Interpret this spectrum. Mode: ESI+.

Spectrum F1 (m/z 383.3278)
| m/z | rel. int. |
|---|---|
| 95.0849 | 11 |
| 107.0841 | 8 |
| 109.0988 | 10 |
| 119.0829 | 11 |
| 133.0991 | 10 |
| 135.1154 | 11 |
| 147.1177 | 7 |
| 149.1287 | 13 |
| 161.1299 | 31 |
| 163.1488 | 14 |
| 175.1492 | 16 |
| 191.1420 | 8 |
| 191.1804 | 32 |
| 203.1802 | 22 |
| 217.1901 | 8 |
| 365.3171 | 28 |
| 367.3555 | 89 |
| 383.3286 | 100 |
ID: Losses from the precursor: H2O to 365.3171. Small ions: 135.1154 C10H15+, 107.0841 C8H11+, 95.0849 C7H11+. Elutes at 890 s.

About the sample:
Organism or sample type: Euphorbia abdelkuri
Acquired on: maXis
Preparation in this study: Frozen whole plants ground, extracted with ethyl acetate then acetonitrile under sonication, redissolved at 10 mg/ml in methanol/acetonitrile 3:7 with ammonium formate; qTOF maXis II, ESI positive, reverse phase C18.
Material: whole plant, pooled specimens
Method: LC-MS/MS reverse phase C18, ESI positive, qTOF maXis II
Setting: botanical garden greenhouse
Extract: ethyl acetate then acetonitrile
Dataset: Metabolomic profiles of 43 Euphorbia species
